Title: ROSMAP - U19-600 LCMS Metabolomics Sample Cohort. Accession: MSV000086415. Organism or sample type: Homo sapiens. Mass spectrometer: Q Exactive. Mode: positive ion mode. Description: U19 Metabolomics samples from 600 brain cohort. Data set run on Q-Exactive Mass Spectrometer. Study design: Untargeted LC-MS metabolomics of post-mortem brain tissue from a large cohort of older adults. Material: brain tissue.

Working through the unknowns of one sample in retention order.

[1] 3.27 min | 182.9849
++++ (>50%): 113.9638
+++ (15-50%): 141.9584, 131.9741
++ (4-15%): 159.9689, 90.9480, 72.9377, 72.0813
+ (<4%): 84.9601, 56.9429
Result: Likely inorganic or metal-containing ion.

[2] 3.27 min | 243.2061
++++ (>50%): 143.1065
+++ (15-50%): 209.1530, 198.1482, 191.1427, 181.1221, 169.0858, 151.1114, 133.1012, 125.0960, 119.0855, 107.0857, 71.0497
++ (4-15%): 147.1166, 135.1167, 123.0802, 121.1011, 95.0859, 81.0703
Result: Neutral losses: C2H7N to 198.1482. By mass alone: 143.1065 C8H15O2+, 125.0960 C8H13O+, 95.0859 C7H11+, 81.0703 C6H9+, 71.0497 C4H7O+.

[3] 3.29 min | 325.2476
++++ (>50%): 171.1490 [C9H19N2O+], 154.1224 [C9H16NO+]
++ (4-15%): 325.2480 [C18H33N2O3+ (precursor)], 307.2368, 306.2056, 155.1259, 109.1013 [C8H13+], 95.0857 [C7H11+], 93.0704 [C7H9+], 91.8868
+ (<4%): 228.0936, 175.1119, 172.1525, 137.0961, 133.1008, 125.0962, 109.0649, 67.0550
Result: Likely formula C18H32N2O3 ([M+H]+, ion C18H33N2O3+).

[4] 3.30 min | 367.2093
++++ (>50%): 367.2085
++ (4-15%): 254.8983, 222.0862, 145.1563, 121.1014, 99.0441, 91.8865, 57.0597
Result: Best ion formula, uncertain: C18H32NaO6+. A better scan would help confirm this.

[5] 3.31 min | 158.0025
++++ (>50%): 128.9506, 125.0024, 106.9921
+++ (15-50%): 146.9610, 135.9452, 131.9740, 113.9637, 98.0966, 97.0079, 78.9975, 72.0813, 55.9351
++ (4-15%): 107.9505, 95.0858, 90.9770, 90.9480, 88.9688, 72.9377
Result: Not annotated.

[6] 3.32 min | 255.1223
++++ (>50%): 149.0595 [C9H9O2+]
+++ (15-50%): 169.0856 [C9H13O3+ loss of C4H6O2], 105.0337 [C7H5O+]
++ (4-15%): 150.0627, 141.0908 [C8H13O2+]
+ (<4%): 224.0371
Result: [M+H]+ of C13H18O5; best candidate, uncertain: 2-[2-(2-hydroxyethoxy)ethoxy]ethyl benzoate, O=C(OCCOCCOCCO)c1ccccc1. Class: Benzene and substituted derivatives.
Ranked candidates for C13H18O5 [M+H]+: 2-[2-(2-hydroxyethoxy)ethoxy]ethyl benzoate, O=C(OCCOCCOCCO)c1ccccc1, p=61%; none of these, p=39%

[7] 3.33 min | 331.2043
++++ (>50%): 210.1849 [C13H24NO+]
+++ (15-50%): 331.2042 [C16H31N2O3S+ (precursor)], 279.1949, 268.1723 [C15H26NOS+ loss of CH5NO2], 211.1886
++ (4-15%): 314.1779 [C16H28NO3S+ loss of NH3], 286.1827, 269.1750, 251.1462 [C15H23OS+ loss of CH8N2O2], 149.0594 [C9H9O2+], 133.1008 [C10H13+], 132.0114 [C4H6NO2S+], 109.0650 [C7H9O+], 97.0110 [C5H5S+], 95.0858 [C7H11+], 93.0703 [C7H9+], 81.0704 [C6H9+], 74.0969 [C4H12N+]
Result: Likely formula C16H30N2O3S ([M+H]+, ion C16H31N2O3S+).

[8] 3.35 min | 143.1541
++++ (>50%): 114.1152, 100.1123 [C6H14N+ loss of C2H5N]
+++ (15-50%): 121.9661, 120.0236, 88.0235, 84.9601, 79.0183, 72.0813 [C4H10N+ loss of C4H9N]
++ (4-15%): 143.1541 [C8H19N2+ (precursor)], 122.0192, 115.1186, 103.9557, 102.9705, 102.0132, 98.0967 [C6H12N+ loss of C2H7N], 85.0764 [C4H9N2+ loss of C4H10], 70.0131, 56.9655
Result: Likely formula C8H18N2 ([M+H]+, ion C8H19N2+).

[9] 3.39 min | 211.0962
++++ (>50%): 149.0595 [C9H9O2+ loss of C2H6O2], 105.0337 [C7H5O+ benzoyl]
++ (4-15%): 150.0628, 106.0371
Result: Likely 2-(2-Hydroxyethoxy)ethyl benzoate, O=C(OCCOCCO)c1ccccc1 (C11H14O4, [M+H]+).
Ranked candidates for C11H14O4 [M+H]+: 2-(2-Hydroxyethoxy)ethyl benzoate, O=C(OCCOCCO)c1ccccc1, p=75%; none of these, p=25%

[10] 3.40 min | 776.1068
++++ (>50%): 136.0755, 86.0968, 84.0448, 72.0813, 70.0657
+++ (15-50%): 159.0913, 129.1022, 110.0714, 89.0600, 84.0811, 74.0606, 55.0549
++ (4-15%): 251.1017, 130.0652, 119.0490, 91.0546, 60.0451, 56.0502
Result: By mass alone: 136.0755 C8H10NO+, 130.0652 C9H8N+, 129.1022 C6H13N2O+, 110.0714 C5H8N3+, 91.0546 C7H7+, 89.0600 C4H9O2+, 86.0968 C5H12N+, 84.0811 C5H10N+, 84.0448 C4H6NO+. Often a marker: 136.0755 (tyrosine immonium), 110.0714 (histidine immonium), 89.0600 (polyethylene glycol unit); isomers are possible.

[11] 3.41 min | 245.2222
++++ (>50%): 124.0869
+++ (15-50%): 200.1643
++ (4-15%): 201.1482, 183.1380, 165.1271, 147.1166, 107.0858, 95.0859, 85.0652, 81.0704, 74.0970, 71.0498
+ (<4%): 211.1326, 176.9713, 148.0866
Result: Neutral losses: C2H7N to 200.1643. By mass alone: 85.0652 C5H9O+.

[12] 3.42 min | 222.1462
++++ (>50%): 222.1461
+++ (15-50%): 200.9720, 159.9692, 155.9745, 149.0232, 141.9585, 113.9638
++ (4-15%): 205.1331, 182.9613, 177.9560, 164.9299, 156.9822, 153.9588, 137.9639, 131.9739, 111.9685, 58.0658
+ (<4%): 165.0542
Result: Ion formula C11H21NNaO2+; adduct and structure open. Another ion of the same compound would help confirm this. Some main peaks are unassigned, so the spectrum may be mixed.

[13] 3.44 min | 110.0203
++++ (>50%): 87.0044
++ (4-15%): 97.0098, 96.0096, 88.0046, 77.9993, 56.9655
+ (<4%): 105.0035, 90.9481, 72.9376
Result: Likely magnesium adduct ion: MgC2H4N3O+. A better scan would help confirm this.

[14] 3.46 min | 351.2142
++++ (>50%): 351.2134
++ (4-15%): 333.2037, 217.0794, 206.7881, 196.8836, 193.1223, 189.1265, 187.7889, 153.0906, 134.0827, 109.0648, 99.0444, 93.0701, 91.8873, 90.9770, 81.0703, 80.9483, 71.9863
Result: Best ion formula, uncertain: C18H32NaO5+. Another ion of the same compound would help confirm this.

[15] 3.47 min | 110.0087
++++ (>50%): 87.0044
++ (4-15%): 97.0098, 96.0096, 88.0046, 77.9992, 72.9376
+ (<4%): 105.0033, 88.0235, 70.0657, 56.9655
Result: Likely magnesium adduct ion: MgC3H4NO2+.

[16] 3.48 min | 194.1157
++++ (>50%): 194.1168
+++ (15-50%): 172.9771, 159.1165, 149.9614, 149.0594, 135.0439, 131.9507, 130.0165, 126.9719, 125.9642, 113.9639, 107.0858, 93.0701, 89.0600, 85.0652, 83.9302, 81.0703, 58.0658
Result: Likely inorganic or metal-containing ion. A better scan would help confirm this.

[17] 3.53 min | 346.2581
++++ (>50%): 311.2209, 293.2102, 211.1688 [C13H23O2+], 193.1585
+++ (15-50%): 312.2244, 275.1999 [C18H27O2+ loss of H9NO3], 189.1270 [C13H17O+], 175.1480 [C13H19+], 169.1221 [C10H17O2+], 155.1064 [C9H15O2+], 151.1115 [C10H15O+], 127.1116 [C8H15O+], 125.0960 [C8H13O+], 123.0804 [C8H11O+], 109.1014 [C8H13+], 107.0856 [C8H11+], 105.0699 [C8H9+]
++ (4-15%): 133.1011 [C10H13+]
Result: Likely formula C18H32O5 ([M+NH4]+, ion C18H36NO5+).

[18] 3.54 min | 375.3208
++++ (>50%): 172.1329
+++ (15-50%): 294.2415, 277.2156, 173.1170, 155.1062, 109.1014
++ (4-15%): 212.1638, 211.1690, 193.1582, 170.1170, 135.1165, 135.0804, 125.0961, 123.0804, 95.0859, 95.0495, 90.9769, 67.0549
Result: By mass alone: 173.1170 C9H17O3+, 172.1329 C9H18NO2+, 135.1165 C10H15+, 135.0804 C9H11O+, 125.0961 C8H13O+, 123.0804 C8H11O+, 109.1014 C8H13+, 95.0859 C7H11+, 95.0495 C6H7O+.

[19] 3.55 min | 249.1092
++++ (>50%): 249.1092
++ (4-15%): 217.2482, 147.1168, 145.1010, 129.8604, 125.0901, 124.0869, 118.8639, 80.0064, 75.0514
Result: Best ion formula, uncertain: C12H18NaO4+. A better scan would help confirm this.

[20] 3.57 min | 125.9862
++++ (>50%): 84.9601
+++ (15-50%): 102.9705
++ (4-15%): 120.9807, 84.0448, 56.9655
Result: Likely calcium adduct ion: CaC3H4NO2+.

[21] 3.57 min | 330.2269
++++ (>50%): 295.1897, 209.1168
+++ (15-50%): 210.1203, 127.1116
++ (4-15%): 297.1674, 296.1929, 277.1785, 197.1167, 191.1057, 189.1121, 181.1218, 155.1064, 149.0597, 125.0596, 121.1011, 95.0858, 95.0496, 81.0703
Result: Likely formula C17H28O5 ([M+NH4]+, ion C17H32NO5+). Some main peaks are unassigned, so the spectrum may be mixed.

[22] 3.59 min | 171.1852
++++ (>50%): 142.1462, 109.1013, 100.1123 [C6H14N+ loss of C4H9N]
+++ (15-50%): 67.0548 [C5H7+]
++ (4-15%): 171.1853 [C10H23N2+ (precursor)], 155.1063, 150.0140, 148.9768, 143.1492, 130.9663, 128.1433 [C8H18N+ loss of C2H5N], 119.0856, 113.1074 [C6H13N2+ loss of C4H10], 101.1157, 95.0859, 86.0968 [C5H12N+ loss of C5H11N], 83.0860 [C6H11+ loss of C4H12N2], 72.0813 [C4H10N+ loss of C6H13N]
Result: Likely formula C10H22N2 ([M+H]+, ion C10H23N2+).
Ranked candidates for C10H22N2 [M+H]+: N,N,N',N'-tetraethylethene-1,2-diamine, CCN(C=CN(CC)CC)CC, p=17%; none of these, p=83%

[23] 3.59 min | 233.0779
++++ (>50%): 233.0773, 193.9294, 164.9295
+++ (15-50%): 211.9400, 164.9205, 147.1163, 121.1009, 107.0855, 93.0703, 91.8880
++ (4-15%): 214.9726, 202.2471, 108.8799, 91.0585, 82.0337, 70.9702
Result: Likely inorganic or metal-containing ion. A better scan would help confirm this.

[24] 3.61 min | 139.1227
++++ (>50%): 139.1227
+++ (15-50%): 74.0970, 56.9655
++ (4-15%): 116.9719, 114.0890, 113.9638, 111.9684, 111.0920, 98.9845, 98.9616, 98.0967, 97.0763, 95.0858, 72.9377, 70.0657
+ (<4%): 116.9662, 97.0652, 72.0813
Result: Ion formula C8H15N2+; adduct and structure open. A better scan would help confirm this.

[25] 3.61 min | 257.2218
++++ (>50%): 212.1641 [C12H22NO2+ loss of C2H7N]
+++ (15-50%): 217.0807, 195.1376, 177.1273, 159.1165, 149.1324 [C11H17+], 135.1167 [C10H15+]
++ (4-15%): 240.1958 [C14H26NO2+ loss of NH3], 218.0838, 213.1673, 121.1011 [C9H13+], 107.0858 [C8H11+], 95.0857 [C7H11+], 93.0701 [C7H9+], 91.8876, 83.0859 [C6H11+], 81.0703 [C6H9+], 67.0548 [C5H7+]
Result: Best ion formula, uncertain: C14H29N2O2+. Another ion of the same compound would help confirm this.
